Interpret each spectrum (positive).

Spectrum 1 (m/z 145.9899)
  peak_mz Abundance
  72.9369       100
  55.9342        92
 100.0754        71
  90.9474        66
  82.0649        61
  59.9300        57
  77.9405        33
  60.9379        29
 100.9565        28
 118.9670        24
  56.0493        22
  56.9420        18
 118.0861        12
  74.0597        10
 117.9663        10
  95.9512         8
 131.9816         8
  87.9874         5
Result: Reads as inorganic or metal-containing ion. Confidence 0.80. RT 32 s.

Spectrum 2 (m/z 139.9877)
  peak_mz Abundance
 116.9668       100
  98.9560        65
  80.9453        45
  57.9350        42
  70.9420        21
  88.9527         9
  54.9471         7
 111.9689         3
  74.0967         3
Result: Reads as inorganic or metal-containing ion. Confidence 0.80. RT 34 s.

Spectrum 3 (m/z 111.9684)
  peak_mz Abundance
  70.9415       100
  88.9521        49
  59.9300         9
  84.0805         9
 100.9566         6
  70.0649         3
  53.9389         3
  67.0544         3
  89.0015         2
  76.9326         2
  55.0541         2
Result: Reads as inorganic or metal-containing ion. Confidence 0.80. RT 38 s.

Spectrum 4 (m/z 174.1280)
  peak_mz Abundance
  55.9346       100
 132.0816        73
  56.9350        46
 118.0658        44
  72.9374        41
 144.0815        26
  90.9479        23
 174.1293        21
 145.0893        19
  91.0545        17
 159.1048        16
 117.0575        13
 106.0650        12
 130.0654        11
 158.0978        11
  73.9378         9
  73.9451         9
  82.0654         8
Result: Losses from the precursor: C3H6 to 132.0816, C4H8 to 118.0658, C5H8 to 106.0650. Small ions: 130.0654 C9H8N+, 106.0650 C7H8N+, 91.0545 C7H7+, 82.0654 C5H8N+. RT 38 s.

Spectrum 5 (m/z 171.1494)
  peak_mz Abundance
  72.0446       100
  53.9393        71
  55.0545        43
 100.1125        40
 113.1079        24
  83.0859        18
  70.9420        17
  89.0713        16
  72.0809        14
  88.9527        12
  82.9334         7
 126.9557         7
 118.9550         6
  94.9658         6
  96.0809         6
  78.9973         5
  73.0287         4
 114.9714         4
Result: Likely formula C9H18N2O ([M+H]+, ion C9H19N2O+). Confidence 0.85. RT 35 s.

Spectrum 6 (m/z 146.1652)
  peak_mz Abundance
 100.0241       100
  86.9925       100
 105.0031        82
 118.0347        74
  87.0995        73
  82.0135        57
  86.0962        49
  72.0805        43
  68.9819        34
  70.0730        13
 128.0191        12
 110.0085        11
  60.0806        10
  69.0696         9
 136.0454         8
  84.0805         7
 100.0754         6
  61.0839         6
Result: The ion is C7H20N3+. A better scan would help confirm this. Some main peaks are unassigned, so the spectrum may be mixed. RT 40 s.

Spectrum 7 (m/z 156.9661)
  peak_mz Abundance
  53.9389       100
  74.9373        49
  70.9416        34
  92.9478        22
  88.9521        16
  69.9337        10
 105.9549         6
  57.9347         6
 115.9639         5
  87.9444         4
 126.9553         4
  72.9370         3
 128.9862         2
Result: Reads as inorganic or metal-containing ion. Confidence 0.80. RT 38 s.

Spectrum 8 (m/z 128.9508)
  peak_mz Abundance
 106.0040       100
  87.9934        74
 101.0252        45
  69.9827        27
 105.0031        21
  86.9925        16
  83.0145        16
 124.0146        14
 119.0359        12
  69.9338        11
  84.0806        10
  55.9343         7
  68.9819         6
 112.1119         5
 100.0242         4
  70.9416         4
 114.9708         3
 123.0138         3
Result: Ion formula probably C2H3Cl2O2+. The call may need more than this one scan. Some main peaks are unassigned, so the spectrum may be mixed. RT 40 s.

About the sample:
Sample origin: Piper
Mass spectrometer: Orbitrap ID-X
Preparation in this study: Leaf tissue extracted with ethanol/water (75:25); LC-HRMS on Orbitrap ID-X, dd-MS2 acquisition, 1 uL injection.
Sample: method: LC-HRMS Orbitrap ID-X, dd-MS2, 1 uL injection; material: leaf; extract: ethanol/water 75:25
Dataset: Piper Plants LC-HRMS Screening
MassIVE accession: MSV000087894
